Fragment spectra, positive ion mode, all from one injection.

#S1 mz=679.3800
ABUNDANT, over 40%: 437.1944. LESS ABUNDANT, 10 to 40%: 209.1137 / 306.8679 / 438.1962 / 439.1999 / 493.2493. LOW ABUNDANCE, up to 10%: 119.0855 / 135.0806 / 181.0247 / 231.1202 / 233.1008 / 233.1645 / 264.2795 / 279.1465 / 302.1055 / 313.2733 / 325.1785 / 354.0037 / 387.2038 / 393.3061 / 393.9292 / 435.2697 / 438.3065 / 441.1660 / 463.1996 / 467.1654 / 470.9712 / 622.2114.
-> Fragments with one fitting formula: 135.0806 C9H11O+, 119.0855 C9H11+. No formula scored well. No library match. Retention 373 s.

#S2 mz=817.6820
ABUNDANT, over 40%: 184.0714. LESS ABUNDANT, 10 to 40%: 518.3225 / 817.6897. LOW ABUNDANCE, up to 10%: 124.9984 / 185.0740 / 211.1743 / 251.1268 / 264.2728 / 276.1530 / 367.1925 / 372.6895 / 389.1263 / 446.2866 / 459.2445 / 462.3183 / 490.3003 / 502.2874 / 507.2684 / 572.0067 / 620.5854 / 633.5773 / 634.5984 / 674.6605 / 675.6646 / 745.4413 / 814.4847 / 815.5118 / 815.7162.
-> Best ion formula, uncertain: C46H94N2O7P+. A better scan would help confirm this. Retention 414 s.

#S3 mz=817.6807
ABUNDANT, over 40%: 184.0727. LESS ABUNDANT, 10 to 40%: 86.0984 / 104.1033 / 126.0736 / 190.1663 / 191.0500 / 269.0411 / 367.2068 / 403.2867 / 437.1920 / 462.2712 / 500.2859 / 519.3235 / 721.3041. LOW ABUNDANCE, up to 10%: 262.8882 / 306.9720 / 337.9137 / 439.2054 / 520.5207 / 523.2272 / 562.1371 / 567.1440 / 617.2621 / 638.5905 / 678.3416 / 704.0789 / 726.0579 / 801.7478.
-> Ion C46H94N2O7P+, likely [M+NH4]+ of C46H90NO7P; structure open. (p = 0.75). Retention 382 s.

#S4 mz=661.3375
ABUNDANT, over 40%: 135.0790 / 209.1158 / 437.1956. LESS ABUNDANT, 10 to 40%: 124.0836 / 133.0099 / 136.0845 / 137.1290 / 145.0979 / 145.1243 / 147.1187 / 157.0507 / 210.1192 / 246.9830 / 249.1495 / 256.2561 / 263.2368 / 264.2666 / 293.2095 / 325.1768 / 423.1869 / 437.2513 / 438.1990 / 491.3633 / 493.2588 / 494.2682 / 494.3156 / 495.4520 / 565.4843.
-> Best ion formula, uncertain: C39H49O9+. Retention 372 s.

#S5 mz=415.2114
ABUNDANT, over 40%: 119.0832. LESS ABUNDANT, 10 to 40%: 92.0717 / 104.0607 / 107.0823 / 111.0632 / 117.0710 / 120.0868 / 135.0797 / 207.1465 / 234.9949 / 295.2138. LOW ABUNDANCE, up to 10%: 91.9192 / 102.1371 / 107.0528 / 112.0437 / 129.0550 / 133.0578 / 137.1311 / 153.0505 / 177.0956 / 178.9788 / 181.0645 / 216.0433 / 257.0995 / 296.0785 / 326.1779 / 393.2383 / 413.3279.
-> Composition C24H31O6+; not identified further. A better scan would help confirm this. Much of the strong signal is not assigned to this ion. Retention 309 s.

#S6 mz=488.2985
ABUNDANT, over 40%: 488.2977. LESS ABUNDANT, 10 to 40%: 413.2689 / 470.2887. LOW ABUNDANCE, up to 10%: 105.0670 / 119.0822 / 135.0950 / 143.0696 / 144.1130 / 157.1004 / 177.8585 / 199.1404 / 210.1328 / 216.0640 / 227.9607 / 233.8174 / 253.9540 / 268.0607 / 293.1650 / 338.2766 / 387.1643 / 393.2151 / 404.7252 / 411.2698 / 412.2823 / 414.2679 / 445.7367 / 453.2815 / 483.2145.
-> Best ion formula, uncertain: C26H43NNaO6+. Retention 302 s.

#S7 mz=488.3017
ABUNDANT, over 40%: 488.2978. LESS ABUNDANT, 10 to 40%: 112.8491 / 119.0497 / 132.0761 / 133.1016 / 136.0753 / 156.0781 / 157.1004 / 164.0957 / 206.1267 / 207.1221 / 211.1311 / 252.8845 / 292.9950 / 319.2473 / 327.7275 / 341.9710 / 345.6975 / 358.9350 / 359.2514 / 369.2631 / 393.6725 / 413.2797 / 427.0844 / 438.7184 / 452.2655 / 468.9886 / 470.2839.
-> Best ion formula, uncertain: C26H43NNaO6+. A better scan would help confirm this. Retention 280 s.

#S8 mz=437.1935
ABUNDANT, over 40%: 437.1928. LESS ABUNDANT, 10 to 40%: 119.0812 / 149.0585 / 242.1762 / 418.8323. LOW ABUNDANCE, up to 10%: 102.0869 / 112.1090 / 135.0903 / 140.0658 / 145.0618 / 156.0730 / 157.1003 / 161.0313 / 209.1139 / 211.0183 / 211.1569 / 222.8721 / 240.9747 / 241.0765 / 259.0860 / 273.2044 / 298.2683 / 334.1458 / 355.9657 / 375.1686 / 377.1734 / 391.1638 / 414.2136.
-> Best ion formula, uncertain: C24H30NaO6+. A better scan would help confirm this. Retention 324 s.

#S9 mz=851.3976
ABUNDANT, over 40%: 437.1935. LESS ABUNDANT, 10 to 40%: 184.0727 / 313.2721 [C19H37O3+] / 438.1994 / 542.3225. LOW ABUNDANCE, up to 10%: 140.0659 / 316.3415 / 317.1198 [C12H22NaO8+] / 337.2528 [C24H33O+] / 357.2047 / 371.1562 [C14H27O11+] / 403.7061 / 415.2079 / 435.1789 / 436.1739 / 436.3109 / 438.2488 / 439.2024 / 443.7162 / 459.2472 [C28H36NaO4+] / 492.2402 / 496.3474 / 516.4835 / 518.3180 / 544.3531 / 551.1306 [C30H24NaO9+] / 592.5404 / 596.2866.
-> Best ion formula, uncertain: C48H60NaO12+. A better scan would help confirm this. (p = 0.70). Retention 395 s.

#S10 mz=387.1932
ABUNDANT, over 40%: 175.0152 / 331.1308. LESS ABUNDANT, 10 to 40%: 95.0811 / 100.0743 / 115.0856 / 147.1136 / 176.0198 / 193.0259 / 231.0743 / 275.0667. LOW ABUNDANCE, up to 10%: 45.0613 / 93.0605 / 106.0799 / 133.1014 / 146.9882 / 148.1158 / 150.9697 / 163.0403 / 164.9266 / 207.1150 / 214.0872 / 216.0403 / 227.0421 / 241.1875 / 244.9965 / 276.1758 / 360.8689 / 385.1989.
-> Best ion formula, uncertain: C21H27N2O5+. A better scan would help confirm this. Retention 364 s.

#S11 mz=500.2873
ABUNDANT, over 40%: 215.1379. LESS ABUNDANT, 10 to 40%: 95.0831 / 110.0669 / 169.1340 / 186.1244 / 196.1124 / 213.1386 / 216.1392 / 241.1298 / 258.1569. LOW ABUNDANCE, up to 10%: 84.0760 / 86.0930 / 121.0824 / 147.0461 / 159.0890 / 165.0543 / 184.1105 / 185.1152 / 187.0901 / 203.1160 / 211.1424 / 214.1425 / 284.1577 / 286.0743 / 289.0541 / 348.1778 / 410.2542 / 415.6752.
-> Fragments with one fitting formula: 169.1340 C9H17N2O+. No formula scored well. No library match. Retention 222 s.

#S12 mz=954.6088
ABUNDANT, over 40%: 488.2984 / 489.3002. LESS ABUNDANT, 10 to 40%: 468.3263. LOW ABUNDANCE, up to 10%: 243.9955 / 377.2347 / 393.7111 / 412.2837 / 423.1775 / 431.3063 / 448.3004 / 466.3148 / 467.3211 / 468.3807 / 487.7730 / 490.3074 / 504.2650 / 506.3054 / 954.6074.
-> Composition C52H86N2NaO12+; not identified further. What was isolated is the M+1 isotope of that ion. (p = 0.97). Retention 305 s.

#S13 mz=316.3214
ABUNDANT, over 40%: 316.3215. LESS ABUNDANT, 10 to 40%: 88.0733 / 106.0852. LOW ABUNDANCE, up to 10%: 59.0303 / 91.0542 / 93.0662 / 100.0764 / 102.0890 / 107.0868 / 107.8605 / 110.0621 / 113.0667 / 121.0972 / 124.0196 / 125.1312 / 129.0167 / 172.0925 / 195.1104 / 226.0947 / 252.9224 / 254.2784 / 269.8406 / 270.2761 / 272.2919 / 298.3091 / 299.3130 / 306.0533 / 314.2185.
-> Best ion formula, uncertain: C19H42NO2+. A better scan would help confirm this. Retention 389 s.

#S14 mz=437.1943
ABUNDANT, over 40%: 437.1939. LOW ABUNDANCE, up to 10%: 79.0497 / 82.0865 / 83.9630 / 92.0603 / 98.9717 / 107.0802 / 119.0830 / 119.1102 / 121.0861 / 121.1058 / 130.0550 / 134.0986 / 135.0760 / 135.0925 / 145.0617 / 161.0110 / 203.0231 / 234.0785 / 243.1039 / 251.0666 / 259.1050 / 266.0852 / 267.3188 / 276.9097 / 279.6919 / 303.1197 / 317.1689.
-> Best ion formula, uncertain: C24H30NaO6+. A better scan would help confirm this. Retention 369 s.

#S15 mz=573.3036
ABUNDANT, over 40%: 313.2729 [C19H37O3+]. LESS ABUNDANT, 10 to 40%: 155.0108 [C3H8O5P+] / 239.2333 / 314.2778 / 335.0768. LOW ABUNDANCE, up to 10%: 95.0521 / 95.0812 / 98.9817 / 104.1033 / 109.0965 / 114.1323 / 118.0864 / 127.8677 / 178.0812 / 184.0779 / 216.9706 / 245.1661 / 258.2521 / 261.0410 / 268.7672 / 282.2761 / 288.8313 / 313.3582 / 315.2736 / 317.2435 / 473.1905 / 499.1483 / 508.2581.
-> Tentatively the lipid LPI 16:0 (C25H49O12P, [M+H]+). (p = 0.65). Retention 396 s.

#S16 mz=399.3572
ABUNDANT, over 40%: 296.2946 [C19H38NO+]. LESS ABUNDANT, 10 to 40%: 98.9797 / 297.2952. LOW ABUNDANCE, up to 10%: 99.1083 / 119.0887 / 134.0964 [C9H12N+] / 135.0765 [C4H11N2O3+] / 149.1339 / 159.1225 / 171.0741 / 172.1316 / 176.9873 / 184.0728 / 185.1370 / 188.1105 / 197.0700 / 220.9504 / 221.1602 / 249.2120 / 264.1080 / 284.2619 / 285.1507 / 301.1833 / 311.1385 / 345.0582 / 369.3049 / 397.1508 / 397.2102.
-> Ion C23H47N2O3+, likely [M+H]+ of C23H46N2O3; structure open. Class: Carboxylic acids and derivatives. (p = 0.90). Retention 405 s.
Possible structures for C23H46N2O3 [M+H]+ (probability): pendecamaine, CCCCCCCCCCCCCCCC(=O)NCCC[N+](C)(C)CC(=O)[O-] 49% | something else 51%

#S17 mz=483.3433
ABUNDANT, over 40%: 337.2509 [C24H33O+] / 412.2857 [C26H38NO3+ (loss of H9NO3)] / 413.2836 / 430.2929 [C26H40NO4+ (loss of 2 H2O + NH3)]. LESS ABUNDANT, 10 to 40%: 119.0829 / 158.0786 / 159.1158 [C12H15+] / 175.1520 / 177.1620 / 200.1572 / 209.1326 [C16H17+] / 211.1482 [C16H19+] / 213.1652 / 217.1669 / 227.1413 [C16H19O+] / 232.1062 / 241.1569 [C17H21O+] / 243.1757 [C17H23O+] / 255.1704 [C13H23N2O3+] / 293.2290 / 295.2585 / 309.2260 [C15H33O6+] / 318.2003 / 319.2431 [C24H31+] / 320.2440 [C16H34NO5+] / 338.2536 / 354.2091 / 414.2954.
-> [M+NH4]+ of C26H43NO6; best candidate, uncertain: glycocholic acid, CC(CCC(=O)NCC(=O)O)C1CCC2C3C(O)CC4CC(O)CCC4(C)C3CC(O)C12C. Class: Steroids and steroid derivatives. (p = 0.61). Retention 302 s.
Possible structures for C26H43NO6 [M+NH4]+ (probability): glycocholic acid, CC(CCC(=O)NCC(=O)O)C1CCC2C3C(O)CC4CC(O)CCC4(C)C3CC(O)C12C 61% | CC(CCC(=O)NCC(=O)O)C1CCC2C3(O)CCC4CC(O)CCC4(C)C3CC(O)C12C 7% | CC(CCC(=O)NCC(=O)O)C1CCC2C3CC(O)C4CC(O)CCC4(C)C3CC(O)C12C 4% | something else 28%

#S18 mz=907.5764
ABUNDANT, over 40%: 313.2751 / 454.2922. LESS ABUNDANT, 10 to 40%: 104.1013 / 314.2764 / 315.2826 / 436.2855 [C28H38NO3+] / 438.1978 / 455.2952 / 497.3439 / 518.3149 / 519.3505 [C27H51O9+]. LOW ABUNDANCE, up to 10%: 87.0938 / 155.0095 / 184.0674 / 216.0610 / 232.0577 [C5H15NO7P+] / 249.1743 / 436.3523 [C23H51NO4P+] / 454.9367 / 456.3006 / 460.2477 / 536.3030 [C25H46NO11+] / 546.1716 / 625.1943 / 632.2570 / 632.6169 / 646.3093 / 670.2429.
-> Best ion formula, uncertain: C42H89N2O14P2+. (p = 0.83). Retention 399 s.

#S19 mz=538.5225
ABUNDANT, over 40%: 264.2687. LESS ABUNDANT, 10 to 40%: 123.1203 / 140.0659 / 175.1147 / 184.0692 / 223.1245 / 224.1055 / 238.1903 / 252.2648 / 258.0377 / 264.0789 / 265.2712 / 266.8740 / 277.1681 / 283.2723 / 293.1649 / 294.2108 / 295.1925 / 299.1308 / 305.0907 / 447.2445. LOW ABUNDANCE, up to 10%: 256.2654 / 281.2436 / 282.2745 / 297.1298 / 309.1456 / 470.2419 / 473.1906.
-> Tentatively the lipid Cer 34:1;O2 (C34H67NO3, [M+H]+). Much of the strong signal is not assigned to this ion. Retention 405 s.

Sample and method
Source given for the study: Pseudomonas aeruginosa group
MS platform: maXis
Setting: pH 7
Health: cystic fibrosis
Material: sputum culture in artificial CF medium
Title: WinCF pH Experiments
Repository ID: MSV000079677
